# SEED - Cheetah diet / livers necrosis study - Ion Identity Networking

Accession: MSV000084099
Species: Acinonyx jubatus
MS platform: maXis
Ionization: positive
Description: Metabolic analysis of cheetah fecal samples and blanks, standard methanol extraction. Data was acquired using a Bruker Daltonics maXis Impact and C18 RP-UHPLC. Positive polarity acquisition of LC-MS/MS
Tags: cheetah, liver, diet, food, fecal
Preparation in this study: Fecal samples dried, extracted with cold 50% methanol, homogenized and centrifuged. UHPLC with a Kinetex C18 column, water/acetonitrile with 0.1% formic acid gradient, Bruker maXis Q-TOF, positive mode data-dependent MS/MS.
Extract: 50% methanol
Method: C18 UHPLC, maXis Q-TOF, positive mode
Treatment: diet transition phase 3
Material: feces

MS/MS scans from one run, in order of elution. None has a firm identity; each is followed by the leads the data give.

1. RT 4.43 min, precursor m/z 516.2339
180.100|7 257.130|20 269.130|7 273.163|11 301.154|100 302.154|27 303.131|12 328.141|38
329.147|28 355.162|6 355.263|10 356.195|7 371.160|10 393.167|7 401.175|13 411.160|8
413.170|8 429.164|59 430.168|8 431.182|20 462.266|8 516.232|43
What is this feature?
Ranked ion formulas (unconfirmed): C24H39NO9P+ 0.49.

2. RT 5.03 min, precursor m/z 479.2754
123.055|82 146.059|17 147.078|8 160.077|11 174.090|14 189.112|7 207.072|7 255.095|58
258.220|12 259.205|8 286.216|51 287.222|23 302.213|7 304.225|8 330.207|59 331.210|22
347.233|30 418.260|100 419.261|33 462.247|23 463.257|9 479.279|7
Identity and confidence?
Composition C25H39N2O7+; not identified further. Confidence 0.92.
Assigned peaks: 462.247 C25H36NO7+ (loss of NH3); 347.233 C20H31N2O3+; 330.207 C23H26N2+•; 304.225 C19H30NO2+; 286.216 C19H28NO+; 259.205 C18H27O+; 258.220 C18H28N+; 255.095 C11H15N2O5+; 189.112 C9H17O4+; 174.090 C11H12NO+; 146.059 C9H8NO+; 123.055 C6H7N2O+

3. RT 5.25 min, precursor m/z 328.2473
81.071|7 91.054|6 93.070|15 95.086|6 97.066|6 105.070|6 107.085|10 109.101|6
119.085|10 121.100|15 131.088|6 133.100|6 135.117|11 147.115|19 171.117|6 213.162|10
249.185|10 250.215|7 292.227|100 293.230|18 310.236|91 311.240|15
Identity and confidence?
Tentatively the lipid NAE 16:2;O2 (C18H33NO4, [M+H]+). Confidence 0.64.
Assigned peaks: 310.236 C18H32NO3+ (loss of H2O); 292.227 C18H30NO2+ (loss of 2 H2O); 250.215 C16H28NO+ (loss of C2H6O3); 249.185 C16H25O2+ (loss of C2H9NO2); 213.162 C16H21+; 171.117 C13H15+; 135.117 C10H15+; 133.100 C10H13+; 121.100 C9H13+; 119.085 C9H11+; 109.101 C8H13+; 107.085 C8H11+; 105.070 C8H9+; 95.086 C7H11+; 93.070 C7H9+; 91.054 C7H7+

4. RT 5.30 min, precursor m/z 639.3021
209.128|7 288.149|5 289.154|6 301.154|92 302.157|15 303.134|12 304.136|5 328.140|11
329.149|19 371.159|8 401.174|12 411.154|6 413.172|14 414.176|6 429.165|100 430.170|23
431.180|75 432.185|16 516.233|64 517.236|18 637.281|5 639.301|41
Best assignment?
Ranked ion formulas (unconfirmed): C33H43N4O9+ 0.09.

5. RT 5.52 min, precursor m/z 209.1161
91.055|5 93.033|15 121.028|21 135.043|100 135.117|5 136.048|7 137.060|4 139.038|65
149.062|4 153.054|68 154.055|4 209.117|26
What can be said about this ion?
Ion C12H17O3+, likely [M+H]+ of C12H16O3; structure open. Confidence 0.87.
Assigned peaks: 209.117 C12H17O3+ precursor; 153.054 C8H9O3+ (loss of C4H8); 139.038 C7H7O3+ (loss of C5H10); 137.060 C8H9O2+ (loss of C4H8O); 135.117 C10H15+ (loss of C2H2O3); 135.043 C8H7O2+ (loss of C4H10O); 121.028 C7H5O2+ (loss of C5H12O); 93.033 C6H5O+

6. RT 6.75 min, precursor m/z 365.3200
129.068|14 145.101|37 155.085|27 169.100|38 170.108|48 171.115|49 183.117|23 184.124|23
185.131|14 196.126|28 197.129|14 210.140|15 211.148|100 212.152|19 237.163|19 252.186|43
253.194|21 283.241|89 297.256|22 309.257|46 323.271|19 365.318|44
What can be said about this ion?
Ion formula probably C27H41+. Confidence 0.75.
Possible structures (probability): Cc1cc2c(c3c1C(C(C)CCCC(C)C)CC3)CCC1CC(O)CCC21C as [M+H-H2O]+: 0.09; Cc1c2c(cc3c1CCC1(C)C3CCC1C(C)CCCC(C)C)C=CCC2 as [M+H]+: 0.05; none of these: 0.86
Assigned peaks: 365.318 C27H41+ precursor; 323.271 C24H35+ (loss of C3H6); 309.257 C23H33+ (loss of C4H8); 297.256 C22H33+ (loss of C5H8); 283.241 C21H31+ (loss of C6H10); 253.194 C19H25+; 252.186 C19H24+•; 237.163 C18H21+; 211.148 C16H19+; 210.140 C16H18+•; 185.131 C14H17+; 184.124 C14H16+•; 183.117 C14H15+; 171.115 C13H15+; 170.108 C13H14+•; 169.100 C13H13+; 155.085 C12H11+; 145.101 C11H13+; 129.068 C10H9+

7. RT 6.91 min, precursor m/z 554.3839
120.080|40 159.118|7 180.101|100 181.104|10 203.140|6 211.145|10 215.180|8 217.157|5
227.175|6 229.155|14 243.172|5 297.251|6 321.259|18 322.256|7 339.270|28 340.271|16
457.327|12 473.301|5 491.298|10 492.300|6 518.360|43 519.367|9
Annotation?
Neutral losses: 2 H2O to 518.360. Low-mass fragments fit 120.080 C8H10N+.

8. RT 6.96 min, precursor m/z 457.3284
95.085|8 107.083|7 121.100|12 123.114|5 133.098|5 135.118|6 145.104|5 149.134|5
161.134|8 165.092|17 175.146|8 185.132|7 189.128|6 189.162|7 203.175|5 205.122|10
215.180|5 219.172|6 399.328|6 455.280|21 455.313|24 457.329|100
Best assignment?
Ion formula probably C27H46NaO4+.

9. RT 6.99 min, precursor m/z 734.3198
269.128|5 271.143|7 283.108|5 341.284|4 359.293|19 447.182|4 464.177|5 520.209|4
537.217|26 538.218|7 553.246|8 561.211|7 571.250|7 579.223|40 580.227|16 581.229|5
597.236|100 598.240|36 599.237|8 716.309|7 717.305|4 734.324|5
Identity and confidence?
Unassigned.

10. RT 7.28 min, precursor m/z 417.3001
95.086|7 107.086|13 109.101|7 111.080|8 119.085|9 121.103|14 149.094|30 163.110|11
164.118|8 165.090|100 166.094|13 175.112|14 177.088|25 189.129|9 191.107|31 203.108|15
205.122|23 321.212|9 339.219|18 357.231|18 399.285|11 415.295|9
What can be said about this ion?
Low-mass fragments fit 119.085 C9H11+, 109.101 C8H13+, 107.086 C8H11+, 95.086 C7H11+.

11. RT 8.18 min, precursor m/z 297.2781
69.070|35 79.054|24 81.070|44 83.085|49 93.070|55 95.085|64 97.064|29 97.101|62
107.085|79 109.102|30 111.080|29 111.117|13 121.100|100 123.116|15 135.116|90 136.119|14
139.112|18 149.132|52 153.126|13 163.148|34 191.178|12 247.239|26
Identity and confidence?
Ion C19H37O2+, likely [M+H]+ of C19H36O2; structure open. Likely class: Fatty Acyls. Confidence 0.82.
Assigned peaks: 163.148 C12H19+; 153.126 C10H17O+; 149.132 C11H17+; 135.116 C10H15+; 123.116 C9H15+; 121.100 C9H13+; 111.117 C8H15+; 111.080 C7H11O+; 109.102 C8H13+; 107.085 C8H11+; 97.101 C7H13+; 97.064 C6H9O+; 95.085 C7H11+; 93.070 C7H9+; 83.085 C6H11+; 81.070 C6H9+; 79.054 C6H7+; 69.070 C5H9+

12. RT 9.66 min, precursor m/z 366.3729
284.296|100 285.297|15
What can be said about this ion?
Composition C24H48NO+; not identified further. A better scan would help confirm this.

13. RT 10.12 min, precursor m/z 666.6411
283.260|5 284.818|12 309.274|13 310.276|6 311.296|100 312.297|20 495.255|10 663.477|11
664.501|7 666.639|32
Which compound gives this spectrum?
Ion formula probably C42H84NO4+. A better scan would help confirm this.
